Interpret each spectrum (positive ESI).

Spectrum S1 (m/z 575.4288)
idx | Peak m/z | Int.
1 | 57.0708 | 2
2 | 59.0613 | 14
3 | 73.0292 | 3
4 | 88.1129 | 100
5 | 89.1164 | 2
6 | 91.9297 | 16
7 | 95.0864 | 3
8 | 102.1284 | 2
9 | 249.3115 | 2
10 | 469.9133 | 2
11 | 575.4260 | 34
Fragments with one fitting formula: 88.1129 C5H14N+, 59.0613 C2H7N2+. No formula scored well. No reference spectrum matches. Eluted at 6.9 min.

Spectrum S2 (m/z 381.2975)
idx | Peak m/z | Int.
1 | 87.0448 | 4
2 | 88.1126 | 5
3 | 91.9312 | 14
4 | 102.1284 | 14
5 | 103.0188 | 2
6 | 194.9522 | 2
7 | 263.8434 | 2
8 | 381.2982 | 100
Ion formula C21H42NaO4+; adduct and structure open. This ion alone may not settle the call. Eluted at 6.9 min.

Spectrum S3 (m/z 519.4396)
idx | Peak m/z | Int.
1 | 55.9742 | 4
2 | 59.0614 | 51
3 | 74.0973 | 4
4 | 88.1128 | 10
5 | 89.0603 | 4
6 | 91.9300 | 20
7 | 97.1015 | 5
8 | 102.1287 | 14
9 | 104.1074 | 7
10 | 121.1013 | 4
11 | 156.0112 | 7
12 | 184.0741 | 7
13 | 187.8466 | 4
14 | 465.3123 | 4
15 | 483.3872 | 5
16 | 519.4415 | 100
Ion formula C31H60NaO4+; adduct and structure open. This ion alone may not settle the call. Eluted at 6.9 min.

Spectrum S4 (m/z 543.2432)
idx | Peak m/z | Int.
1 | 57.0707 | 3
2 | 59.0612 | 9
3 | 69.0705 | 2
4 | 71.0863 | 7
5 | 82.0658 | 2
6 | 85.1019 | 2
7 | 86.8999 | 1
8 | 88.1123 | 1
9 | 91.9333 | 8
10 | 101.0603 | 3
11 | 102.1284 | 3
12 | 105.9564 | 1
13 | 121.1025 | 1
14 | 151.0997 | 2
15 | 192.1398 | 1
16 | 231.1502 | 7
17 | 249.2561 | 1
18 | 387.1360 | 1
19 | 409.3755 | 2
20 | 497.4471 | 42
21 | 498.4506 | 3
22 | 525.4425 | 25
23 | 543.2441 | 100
Fragments with one fitting formula: 102.1284 C6H16N+, 82.0658 C5H8N+, 71.0863 C5H11+, 59.0612 C2H7N2+, 57.0707 C4H9+. No formula scored well. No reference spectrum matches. Eluted at 6.8 min.

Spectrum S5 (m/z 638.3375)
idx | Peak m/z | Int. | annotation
1 | 57.0709 | 29 | C4H9+
2 | 69.0355 | 5 | 
3 | 83.0499 | 4 | C5H7O+
4 | 91.9310 | 3 | 
5 | 141.0701 | 3 | 
6 | 143.0857 | 3 | 
7 | 147.0209 | 6 | C5H8O3P+
8 | 147.1173 | 11 | C11H15+
9 | 159.0807 | 9 | C11H11O+
10 | 175.0164 | 5 | C6H8O4P+
11 | 193.0420 | 3 | 
12 | 205.0408 | 3 | 
13 | 213.1647 | 4 | C16H21+
14 | 215.1436 | 14 | C15H19O+
15 | 223.0523 | 88 | 
16 | 224.0554 | 5 | 
17 | 241.0627 | 17 | C11H14O4P+
18 | 243.1751 | 3 | 
19 | 271.2060 | 18 | C19H27O+
20 | 272.2093 | 3 | 
21 | 279.1151 | 37 | 
22 | 280.1180 | 3 | 
23 | 297.1254 | 5 | C15H22O4P+
24 | 335.1776 | 14 | 
25 | 397.0600 | 6 | C17H19O7P2+
26 | 433.1543 | 4 | C19H31O7P2+
27 | 453.1235 | 27 | C21H27O7P2+
28 | 454.1295 | 5 | 
29 | 509.1865 | 48 | C25H35O7P2+
30 | 510.1914 | 8 | 
31 | 565.2487 | 23 | C29H43O7P2+ loss of C4H11N
32 | 566.2548 | 7 | 
33 | 621.3120 | 100 | C33H51O7P2+ loss of NH3
34 | 622.3147 | 29 | 
Tentatively CC(C)(C)c1ccc(OP2OCC3(CO2)COP(=O)(Oc2ccc(C(C)(C)C)cc2C(C)(C)C)OC3)c(C(C)(C)C)c1 (C33H50O7P2, [M+NH4]+). Eluted at 6.9 min.
Structure candidates for C33H50O7P2 [M+NH4]+, most likely first: 0.55 CC(C)(C)c1ccc(OP2OCC3(CO2)COP(=O)(Oc2ccc(C(C)(C)C)cc2C(C)(C)C)OC3)c(C(C)(C)C)c1; 0.45 something else

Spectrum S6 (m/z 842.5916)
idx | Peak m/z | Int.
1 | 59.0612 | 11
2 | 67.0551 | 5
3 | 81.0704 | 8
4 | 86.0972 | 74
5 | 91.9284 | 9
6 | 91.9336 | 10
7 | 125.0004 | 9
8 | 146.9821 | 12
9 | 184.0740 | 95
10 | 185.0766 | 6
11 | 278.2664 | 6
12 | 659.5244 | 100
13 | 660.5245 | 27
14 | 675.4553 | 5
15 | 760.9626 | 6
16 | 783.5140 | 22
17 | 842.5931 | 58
Fragments with one fitting formula: 86.0972 C5H12N+, 81.0704 C6H9+, 59.0612 C2H7N2+. No formula scored well. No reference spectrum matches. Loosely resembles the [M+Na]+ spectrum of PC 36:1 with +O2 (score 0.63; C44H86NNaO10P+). Eluted at 6.9 min.

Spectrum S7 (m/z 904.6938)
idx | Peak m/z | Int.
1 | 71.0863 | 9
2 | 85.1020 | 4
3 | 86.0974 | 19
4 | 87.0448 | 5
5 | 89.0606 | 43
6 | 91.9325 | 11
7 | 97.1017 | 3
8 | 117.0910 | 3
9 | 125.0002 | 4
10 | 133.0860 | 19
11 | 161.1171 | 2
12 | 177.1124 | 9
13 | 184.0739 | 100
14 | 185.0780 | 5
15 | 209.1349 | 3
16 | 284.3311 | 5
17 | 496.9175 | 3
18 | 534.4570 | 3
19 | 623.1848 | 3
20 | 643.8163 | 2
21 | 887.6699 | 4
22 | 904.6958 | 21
Fragments with one fitting formula: 89.0606 C4H9O2+, 86.0974 C5H12N+, 71.0863 C5H11+. Often a marker: 89.0606 (polyethylene glycol unit); isomers are possible. No formula scored well. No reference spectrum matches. Eluted at 6.9 min.

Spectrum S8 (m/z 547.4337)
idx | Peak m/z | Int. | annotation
1 | 59.0614 | 100 | C2H7N2+
2 | 60.0646 | 4 | 
3 | 72.9880 | 3 | 
4 | 73.9402 | 3 | 
5 | 75.0183 | 3 | 
6 | 82.9594 | 3 | 
7 | 88.1128 | 8 | C5H14N+
8 | 91.9284 | 18 | 
9 | 91.9345 | 12 | 
10 | 102.1285 | 37 | C6H16N+
11 | 104.1075 | 4 | C5H14NO+
12 | 113.9918 | 3 | 
13 | 397.3102 | 6 | 
14 | 415.3224 | 5 | 
15 | 433.3319 | 22 | 
16 | 529.4249 | 4 | C29H57N2O6+ loss of H2O
Tentative composition C29H59N2O7+. This ion alone may not settle the call. Eluted at 6.9 min.

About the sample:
Organism or sample type: Homo sapiens
Mass spectrometer: Q-Exactive
Preparation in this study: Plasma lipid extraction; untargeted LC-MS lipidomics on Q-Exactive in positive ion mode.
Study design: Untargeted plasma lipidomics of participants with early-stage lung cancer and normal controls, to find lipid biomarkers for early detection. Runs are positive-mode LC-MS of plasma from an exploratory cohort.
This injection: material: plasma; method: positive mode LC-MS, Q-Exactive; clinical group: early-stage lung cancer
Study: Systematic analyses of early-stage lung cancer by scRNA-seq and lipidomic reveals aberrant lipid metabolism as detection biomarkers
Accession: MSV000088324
